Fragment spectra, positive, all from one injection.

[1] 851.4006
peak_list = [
    (86.0993, 9),
    (156.0780, 6),
    (172.1158, 6),
    (203.1044, 7, "C11H16NaO2+"),
    (213.1035, 6),
    (244.1042, 7),
    (251.1362, 5),
    (266.1513, 6),
    (276.1302, 8),
    (325.1284, 6, "C16H21O7+"),
    (330.1696, 6),
    (354.3955, 6),
    (416.2222, 6),
    (437.1933, 100),
    (438.1998, 22),
    (438.2666, 9),
    (439.1970, 18),
    (489.2369, 6, "C32H34NaO3+"),
    (545.7854, 6),
    (652.7958, 6),
    (673.3065, 6),
    (808.0049, 7)
]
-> Best ion formula, uncertain: C48H60NaO12+. This scan alone may not settle the call. (p = 0.74). RT 5.9 min.

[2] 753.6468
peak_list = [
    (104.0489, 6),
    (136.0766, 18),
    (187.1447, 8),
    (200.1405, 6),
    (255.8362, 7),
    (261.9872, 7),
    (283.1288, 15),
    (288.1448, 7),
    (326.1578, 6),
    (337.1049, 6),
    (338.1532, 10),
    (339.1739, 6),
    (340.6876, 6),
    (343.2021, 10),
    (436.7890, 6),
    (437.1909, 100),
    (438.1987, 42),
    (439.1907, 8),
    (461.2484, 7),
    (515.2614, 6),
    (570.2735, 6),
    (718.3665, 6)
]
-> Low-mass fragments fit 136.0766 C8H10NO+, 104.0489 C7H6N+. RT 6.1 min.

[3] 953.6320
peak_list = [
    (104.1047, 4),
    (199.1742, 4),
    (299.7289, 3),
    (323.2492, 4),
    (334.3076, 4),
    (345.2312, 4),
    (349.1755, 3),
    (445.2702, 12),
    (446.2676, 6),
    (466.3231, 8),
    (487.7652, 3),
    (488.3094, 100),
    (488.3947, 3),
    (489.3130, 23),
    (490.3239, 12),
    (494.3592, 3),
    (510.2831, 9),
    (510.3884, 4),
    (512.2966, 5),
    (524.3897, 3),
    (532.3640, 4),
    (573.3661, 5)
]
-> Best ion formula, uncertain: C46H96N2NaO12P2+. Another ion of the same compound would help confirm this. (p = 0.80). RT 7.6 min.

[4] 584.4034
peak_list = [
    (96.0908, 6),
    (104.1056, 22),
    (120.0314, 7),
    (146.0718, 5),
    (146.9824, 8, "C2H5NaO4P+"),
    (147.0586, 5),
    (147.1116, 6),
    (228.0134, 7),
    (231.0825, 5),
    (233.0873, 7),
    (245.7655, 8),
    (270.3022, 6),
    (291.1389, 5),
    (401.2719, 7),
    (410.2534, 5),
    (420.1124, 6),
    (523.3149, 7),
    (525.3304, 100, "C27H51NaO6P+ (C3H9N lost)"),
    (525.4098, 6),
    (526.3317, 21),
    (527.3353, 9),
    (584.4051, 19, "C30H60NNaO6P+ precursor")
]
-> Tentatively the lipid LPC O-22:2 (C30H60NO6P, [M+Na]+). (p = 0.64). RT 7.9 min.

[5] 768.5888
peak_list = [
    (86.1001, 7),
    (125.0018, 12),
    (137.0543, 8),
    (138.0686, 6),
    (142.1344, 6),
    (146.9872, 8),
    (165.1168, 5),
    (184.0731, 100, "C5H15NO4P+"),
    (185.0747, 17),
    (194.0316, 6),
    (210.0586, 5),
    (227.1257, 7),
    (285.2064, 6, "C16H29O4+"),
    (339.2820, 5),
    (343.1246, 5),
    (390.0969, 5),
    (464.2332, 5),
    (489.2279, 6),
    (601.5968, 5),
    (708.6385, 5),
    (731.3506, 6),
    (768.5895, 14, "C44H83NO7P+ precursor")
]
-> Probably PC O-36:4, C44H82NO7P, as [M+H]+. (p = 0.74). RT 8.1 min.

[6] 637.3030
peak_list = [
    (124.0798, 9),
    (141.0678, 11, "C4H14O3P+"),
    (147.1201, 11),
    (228.0918, 8),
    (239.0461, 10, "C11H12O4P+"),
    (325.1610, 8),
    (337.0233, 31, "C11H15O8P2+"),
    (349.1982, 8),
    (351.1834, 9, "C16H33O4P2+"),
    (368.2977, 8),
    (391.8349, 8),
    (393.0875, 33, "C15H23O8P2+"),
    (394.0821, 17),
    (469.1212, 8),
    (525.1801, 56, "C25H35O8P2+ (C8H16 lost)"),
    (525.2647, 8),
    (526.1830, 16),
    (527.1896, 10),
    (581.2418, 100, "C29H43O8P2+ (C4H8 lost)"),
    (582.2411, 34),
    (583.2533, 9),
    (637.3015, 26, "C33H51O8P2+ precursor")
]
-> Best ion formula, uncertain: C33H51O8P2+. (p = 0.58). RT 8.6 min.
Ranked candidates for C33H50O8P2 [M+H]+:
  CC(C)(C)c1ccc(OP2(=O)OCC3(CO2)COP(=O)(Oc2ccc(C(C)(C)C)cc2C(C)(C)C)OC3)c(C(C)(C)C)c1: 0.47
  none of these: 0.53

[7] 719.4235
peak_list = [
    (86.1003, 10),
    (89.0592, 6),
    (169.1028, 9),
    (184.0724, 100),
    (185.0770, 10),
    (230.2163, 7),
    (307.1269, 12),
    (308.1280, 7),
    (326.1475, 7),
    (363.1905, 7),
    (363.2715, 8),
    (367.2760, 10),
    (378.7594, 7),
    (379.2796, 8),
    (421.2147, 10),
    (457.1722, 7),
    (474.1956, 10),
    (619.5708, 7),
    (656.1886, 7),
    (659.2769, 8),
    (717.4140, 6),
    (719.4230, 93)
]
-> Low-mass fragments fit 89.0592 C4H9O2+. RT 8.6 min.

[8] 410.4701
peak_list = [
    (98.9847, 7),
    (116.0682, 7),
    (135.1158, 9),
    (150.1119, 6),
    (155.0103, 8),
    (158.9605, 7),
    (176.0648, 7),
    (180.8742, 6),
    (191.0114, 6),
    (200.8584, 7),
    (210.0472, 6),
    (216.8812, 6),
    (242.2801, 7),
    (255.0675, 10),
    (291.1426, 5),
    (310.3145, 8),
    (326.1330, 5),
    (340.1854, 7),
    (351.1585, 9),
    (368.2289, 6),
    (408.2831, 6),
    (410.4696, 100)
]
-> Best ion formula, uncertain: C28H60N+. This scan alone may not settle the call. RT 9.8 min.

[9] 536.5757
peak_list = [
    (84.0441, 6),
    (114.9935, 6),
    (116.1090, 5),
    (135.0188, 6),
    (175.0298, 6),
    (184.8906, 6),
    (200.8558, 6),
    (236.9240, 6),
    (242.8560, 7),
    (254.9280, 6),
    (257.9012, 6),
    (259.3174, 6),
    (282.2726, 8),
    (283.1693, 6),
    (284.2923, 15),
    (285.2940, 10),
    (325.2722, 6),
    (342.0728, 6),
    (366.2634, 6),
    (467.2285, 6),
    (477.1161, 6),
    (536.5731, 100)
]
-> Best ion formula, uncertain: C36H74NO+. RT 9.9 min.

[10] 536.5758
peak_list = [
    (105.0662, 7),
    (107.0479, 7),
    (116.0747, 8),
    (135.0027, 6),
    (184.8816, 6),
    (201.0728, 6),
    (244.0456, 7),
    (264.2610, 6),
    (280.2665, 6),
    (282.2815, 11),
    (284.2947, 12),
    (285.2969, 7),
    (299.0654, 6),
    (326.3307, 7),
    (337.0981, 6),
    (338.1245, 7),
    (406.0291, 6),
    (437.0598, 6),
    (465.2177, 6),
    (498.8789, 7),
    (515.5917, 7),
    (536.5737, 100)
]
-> Best ion formula, uncertain: C36H74NO+. RT 9.9 min.

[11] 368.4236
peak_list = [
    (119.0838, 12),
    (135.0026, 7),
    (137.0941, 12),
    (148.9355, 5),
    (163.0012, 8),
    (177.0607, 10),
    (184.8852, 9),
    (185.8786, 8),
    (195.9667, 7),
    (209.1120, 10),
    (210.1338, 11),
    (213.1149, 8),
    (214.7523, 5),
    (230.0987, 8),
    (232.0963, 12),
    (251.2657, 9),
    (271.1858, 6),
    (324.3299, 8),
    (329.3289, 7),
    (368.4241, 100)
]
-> Best ion formula, uncertain: C25H54N+. This scan alone may not settle the call. RT 9.9 min.

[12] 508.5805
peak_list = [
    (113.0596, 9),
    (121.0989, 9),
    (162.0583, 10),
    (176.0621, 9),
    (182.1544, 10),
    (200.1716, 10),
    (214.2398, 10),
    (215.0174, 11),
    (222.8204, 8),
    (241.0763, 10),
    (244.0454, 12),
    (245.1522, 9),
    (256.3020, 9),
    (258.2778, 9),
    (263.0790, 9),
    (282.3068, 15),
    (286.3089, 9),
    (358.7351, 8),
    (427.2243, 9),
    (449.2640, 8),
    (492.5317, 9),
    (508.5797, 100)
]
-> Best ion formula, uncertain: C35H74N+. RT 9.9 min.

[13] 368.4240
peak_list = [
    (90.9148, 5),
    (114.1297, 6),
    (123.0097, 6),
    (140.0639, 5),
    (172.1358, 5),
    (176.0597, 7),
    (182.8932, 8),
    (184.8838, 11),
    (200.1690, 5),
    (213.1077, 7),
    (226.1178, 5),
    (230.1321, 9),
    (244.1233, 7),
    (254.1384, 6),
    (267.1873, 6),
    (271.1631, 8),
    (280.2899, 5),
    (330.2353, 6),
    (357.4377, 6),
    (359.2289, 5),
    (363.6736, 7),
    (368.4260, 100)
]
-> Best ion formula, uncertain: C25H54N+. RT 10.0 min.

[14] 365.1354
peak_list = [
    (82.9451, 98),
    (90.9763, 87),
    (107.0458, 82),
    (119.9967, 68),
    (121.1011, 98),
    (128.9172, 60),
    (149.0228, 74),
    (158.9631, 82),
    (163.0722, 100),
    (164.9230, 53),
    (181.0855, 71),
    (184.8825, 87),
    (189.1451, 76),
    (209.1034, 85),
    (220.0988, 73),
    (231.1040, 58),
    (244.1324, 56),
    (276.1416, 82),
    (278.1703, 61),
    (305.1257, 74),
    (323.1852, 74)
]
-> Best ion formula, uncertain: C22H21O5+. May be an in-source fragment. Much of the strong signal is not assigned to this ion. RT 10.3 min.

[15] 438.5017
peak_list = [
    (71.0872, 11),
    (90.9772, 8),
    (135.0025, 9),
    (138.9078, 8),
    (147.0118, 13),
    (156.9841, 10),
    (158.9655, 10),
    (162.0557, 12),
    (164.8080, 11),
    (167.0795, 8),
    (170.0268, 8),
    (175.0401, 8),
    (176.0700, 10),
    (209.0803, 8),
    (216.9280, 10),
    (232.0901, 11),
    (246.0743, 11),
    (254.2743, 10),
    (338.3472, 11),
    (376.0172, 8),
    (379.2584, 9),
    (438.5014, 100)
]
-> Best ion formula, uncertain: C30H64N+. This scan alone may not settle the call. RT 11.5 min.

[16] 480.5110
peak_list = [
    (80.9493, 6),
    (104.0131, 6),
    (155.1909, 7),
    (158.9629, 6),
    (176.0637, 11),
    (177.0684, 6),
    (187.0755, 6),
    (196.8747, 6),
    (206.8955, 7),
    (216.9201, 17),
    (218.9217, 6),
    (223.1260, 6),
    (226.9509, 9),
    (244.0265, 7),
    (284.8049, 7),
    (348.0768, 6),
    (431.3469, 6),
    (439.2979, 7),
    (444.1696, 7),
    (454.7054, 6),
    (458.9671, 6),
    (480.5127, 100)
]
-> Best ion formula, uncertain: C32H66NO+. This scan alone may not settle the call. RT 11.6 min.

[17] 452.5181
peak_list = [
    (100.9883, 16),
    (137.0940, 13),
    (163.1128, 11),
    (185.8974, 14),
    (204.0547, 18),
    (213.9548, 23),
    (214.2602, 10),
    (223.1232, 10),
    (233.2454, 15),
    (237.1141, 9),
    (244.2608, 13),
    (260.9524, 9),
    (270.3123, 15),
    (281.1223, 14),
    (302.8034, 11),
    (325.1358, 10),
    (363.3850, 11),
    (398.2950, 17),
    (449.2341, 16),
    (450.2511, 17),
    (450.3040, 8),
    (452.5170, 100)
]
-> Best ion formula, uncertain: C31H66N+. This scan alone may not settle the call. Much of the strong signal is not assigned to this ion. RT 11.8 min.

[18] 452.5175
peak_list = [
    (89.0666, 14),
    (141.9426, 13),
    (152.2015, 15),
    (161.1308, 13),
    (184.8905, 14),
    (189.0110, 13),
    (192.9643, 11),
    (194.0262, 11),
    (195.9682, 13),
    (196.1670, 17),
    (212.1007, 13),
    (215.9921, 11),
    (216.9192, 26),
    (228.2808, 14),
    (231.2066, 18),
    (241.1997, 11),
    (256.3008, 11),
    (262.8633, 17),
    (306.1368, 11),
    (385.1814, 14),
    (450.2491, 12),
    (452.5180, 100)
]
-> Best ion formula, uncertain: C31H66N+. This scan alone may not settle the call. Much of the strong signal is not assigned to this ion. RT 11.9 min.

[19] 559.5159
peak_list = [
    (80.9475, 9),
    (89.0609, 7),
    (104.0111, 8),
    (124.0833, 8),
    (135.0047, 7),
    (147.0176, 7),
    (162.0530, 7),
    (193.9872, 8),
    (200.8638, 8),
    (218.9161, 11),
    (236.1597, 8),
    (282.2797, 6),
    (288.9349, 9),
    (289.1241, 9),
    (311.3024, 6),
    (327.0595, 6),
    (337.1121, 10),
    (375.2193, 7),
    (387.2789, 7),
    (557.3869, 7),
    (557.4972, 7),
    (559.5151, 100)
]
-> Best ion formula, uncertain: C34H68N2NaO2+. Another ion of the same compound would help confirm this. RT 12.1 min.

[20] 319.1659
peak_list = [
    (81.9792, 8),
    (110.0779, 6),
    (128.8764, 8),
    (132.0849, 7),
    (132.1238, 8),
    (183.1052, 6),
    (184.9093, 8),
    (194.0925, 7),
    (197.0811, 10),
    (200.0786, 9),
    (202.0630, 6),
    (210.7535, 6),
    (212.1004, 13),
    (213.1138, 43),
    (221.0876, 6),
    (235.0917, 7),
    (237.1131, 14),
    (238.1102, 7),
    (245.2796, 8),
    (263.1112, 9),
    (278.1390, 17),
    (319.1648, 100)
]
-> Tentative formulas, best first: C17H23N2O4+, score 0.33. RT 13.2 min.

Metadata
Organism: Homo sapiens
Mass spectrometer: maXis
Study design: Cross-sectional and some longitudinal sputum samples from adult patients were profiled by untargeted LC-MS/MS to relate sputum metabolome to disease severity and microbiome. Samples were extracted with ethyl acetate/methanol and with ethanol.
Run details: method: C18 reversed-phase, positive ESI, maXis qTOF; material: sputum
Project: Cross Sectional CF Sputum Samples
Tags: cystic fibrosis, sputum
Accession: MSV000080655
